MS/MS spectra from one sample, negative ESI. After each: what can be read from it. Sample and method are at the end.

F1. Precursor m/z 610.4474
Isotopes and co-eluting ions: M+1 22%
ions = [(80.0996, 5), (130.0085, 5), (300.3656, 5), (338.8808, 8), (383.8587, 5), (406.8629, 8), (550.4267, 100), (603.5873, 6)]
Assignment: Neutral losses: C2H4O2 to 550.4267. Formula candidates: C31H65NO8P-, score 0.52. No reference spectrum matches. Retention 6.8 min. Collision energy 25.

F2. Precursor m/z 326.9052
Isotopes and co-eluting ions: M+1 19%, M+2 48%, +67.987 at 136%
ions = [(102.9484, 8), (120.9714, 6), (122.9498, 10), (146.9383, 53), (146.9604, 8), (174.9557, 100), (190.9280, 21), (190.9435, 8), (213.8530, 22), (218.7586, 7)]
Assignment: Likely inorganic or metal-containing ion. Retention 6.8 min. Collision energy 25.

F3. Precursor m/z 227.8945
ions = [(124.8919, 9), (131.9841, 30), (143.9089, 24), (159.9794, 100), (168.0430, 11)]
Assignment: Likely inorganic or metal-containing ion. Retention 6.8 min. Collision energy 25.

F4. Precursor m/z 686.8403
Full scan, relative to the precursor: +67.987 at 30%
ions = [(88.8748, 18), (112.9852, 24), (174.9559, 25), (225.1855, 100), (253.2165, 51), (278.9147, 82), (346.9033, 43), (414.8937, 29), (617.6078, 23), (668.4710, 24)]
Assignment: Likely inorganic or metal-containing ion. Retention 6.9 min. Collision energy 25.

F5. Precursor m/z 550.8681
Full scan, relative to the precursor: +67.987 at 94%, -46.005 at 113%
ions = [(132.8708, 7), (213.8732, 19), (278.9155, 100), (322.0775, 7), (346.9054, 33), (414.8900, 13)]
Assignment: Likely inorganic or metal-containing ion. Retention 7.0 min. Collision energy 25.

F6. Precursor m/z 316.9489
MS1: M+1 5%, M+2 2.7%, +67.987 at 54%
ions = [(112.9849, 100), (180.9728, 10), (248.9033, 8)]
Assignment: Likely inorganic or metal-containing ion. Retention 7.0 min. Collision energy 25.

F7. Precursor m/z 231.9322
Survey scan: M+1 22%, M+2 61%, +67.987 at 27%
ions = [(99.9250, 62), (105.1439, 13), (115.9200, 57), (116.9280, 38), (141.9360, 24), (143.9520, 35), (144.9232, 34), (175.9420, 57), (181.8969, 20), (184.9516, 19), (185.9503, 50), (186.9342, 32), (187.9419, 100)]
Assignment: Likely inorganic or metal-containing ion. Retention 7.0 min. Collision energy 25.

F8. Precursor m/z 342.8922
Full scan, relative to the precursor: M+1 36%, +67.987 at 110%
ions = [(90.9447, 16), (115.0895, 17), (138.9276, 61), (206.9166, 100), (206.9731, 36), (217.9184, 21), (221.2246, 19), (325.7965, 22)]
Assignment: Likely inorganic or metal-containing ion. Retention 7.1 min. Collision energy 25.

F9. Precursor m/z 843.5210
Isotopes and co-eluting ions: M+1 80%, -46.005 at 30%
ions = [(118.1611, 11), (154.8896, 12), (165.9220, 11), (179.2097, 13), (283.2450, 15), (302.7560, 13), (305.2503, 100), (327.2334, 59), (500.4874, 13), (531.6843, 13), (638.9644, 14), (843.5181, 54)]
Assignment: The ion is C48H76O10P-. A better scan would help confirm this. Retention 7.2 min. Collision energy 25.
Fragment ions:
305.2503 C20H33O2-
327.2334 C22H31O2-
843.5181 C48H76O10P- (precursor)

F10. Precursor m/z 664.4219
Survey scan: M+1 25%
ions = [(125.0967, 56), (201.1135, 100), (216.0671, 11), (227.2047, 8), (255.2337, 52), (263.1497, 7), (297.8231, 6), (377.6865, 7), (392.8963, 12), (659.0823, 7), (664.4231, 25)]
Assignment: Ion C33H63NO10P-, likely [M-H]- of C33H64NO10P; structure open. Retention 7.2 min. Collision energy 25.
Fragment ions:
125.0967 C8H13O-
201.1135 C10H17O4-
216.0671 C12H10NO3-
255.2337 C16H31O2-
664.4231 C33H63NO10P- (precursor)

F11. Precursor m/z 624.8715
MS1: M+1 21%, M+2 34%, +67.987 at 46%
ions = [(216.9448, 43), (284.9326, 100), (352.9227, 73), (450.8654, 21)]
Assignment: Likely inorganic or metal-containing ion. Retention 7.2 min. Collision energy 25.

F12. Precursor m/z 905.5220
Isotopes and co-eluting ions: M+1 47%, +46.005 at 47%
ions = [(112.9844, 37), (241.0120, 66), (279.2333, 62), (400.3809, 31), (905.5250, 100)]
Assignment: Ion C49H78O13P-, likely [M-H]- of C49H79O13P; structure open. Retention 7.3 min. Collision energy 25.
Fragment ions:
241.0120 C6H10O8P-
279.2333 C18H31O2-
905.5250 C49H78O13P- (precursor)

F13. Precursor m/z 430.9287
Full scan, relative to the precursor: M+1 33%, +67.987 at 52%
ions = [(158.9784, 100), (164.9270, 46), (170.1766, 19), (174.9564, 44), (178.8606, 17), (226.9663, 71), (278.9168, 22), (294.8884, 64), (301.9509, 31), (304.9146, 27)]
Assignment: Likely inorganic or metal-containing ion. Retention 7.3 min. Collision energy 25.

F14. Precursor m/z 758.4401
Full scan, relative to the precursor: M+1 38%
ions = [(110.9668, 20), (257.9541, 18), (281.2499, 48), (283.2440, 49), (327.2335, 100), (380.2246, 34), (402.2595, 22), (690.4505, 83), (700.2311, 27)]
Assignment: Tentatively the lipid PE O-34:7 (C39H66NO7P, [M-H+HCOONa]-). Another ion of the same compound would help confirm this. Retention 7.4 min. Collision energy 25.
Fragment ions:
281.2499 C18H33O2-
283.2440 C21H31-
327.2335 C22H31O2-
380.2246 C24H30NO3-

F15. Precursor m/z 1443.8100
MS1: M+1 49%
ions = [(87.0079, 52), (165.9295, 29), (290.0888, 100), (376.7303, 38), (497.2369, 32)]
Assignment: Tentatively GD3 d20:1/14:0, CCCCCCCCCCCCCCCC=CC(O)C(COC1OC(CO)C(OC2OC(CO)C(O)C(OC3(C(=O)O)CC(O)C(NC(C)=O)C(C(O)C(CO)OC4(C(=O)O)CC(O)C(NC(C)=O)C(C(O)C(O)CO)O4)O3)C2O)C(O)C1O)NC(=O)CCCCCCCCCCCCC or a related isomer (C68H121N3O29, [M-H]-). The selected precursor is its M+1 isotope peak. Retention 7.4 min. Collision energy 25.

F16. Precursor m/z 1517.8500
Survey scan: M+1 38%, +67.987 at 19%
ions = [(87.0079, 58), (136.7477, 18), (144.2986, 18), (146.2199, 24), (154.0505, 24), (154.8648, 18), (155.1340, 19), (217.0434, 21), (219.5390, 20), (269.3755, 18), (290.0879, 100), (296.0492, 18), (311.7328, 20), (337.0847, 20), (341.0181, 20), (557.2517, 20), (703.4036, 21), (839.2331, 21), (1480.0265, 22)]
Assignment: Ion formula probably C71H126N3O31-. The selected precursor is its M+1 isotope peak. Retention 7.5 min. Collision energy 25.

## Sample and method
Organism or sample type: Homo sapiens
Acquired on: ABI Sciex 6600 TripleTOF
Study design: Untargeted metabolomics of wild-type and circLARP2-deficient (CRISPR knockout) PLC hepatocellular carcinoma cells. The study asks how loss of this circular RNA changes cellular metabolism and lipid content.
Material: Cultured cells
Genotype: wild type
Strain: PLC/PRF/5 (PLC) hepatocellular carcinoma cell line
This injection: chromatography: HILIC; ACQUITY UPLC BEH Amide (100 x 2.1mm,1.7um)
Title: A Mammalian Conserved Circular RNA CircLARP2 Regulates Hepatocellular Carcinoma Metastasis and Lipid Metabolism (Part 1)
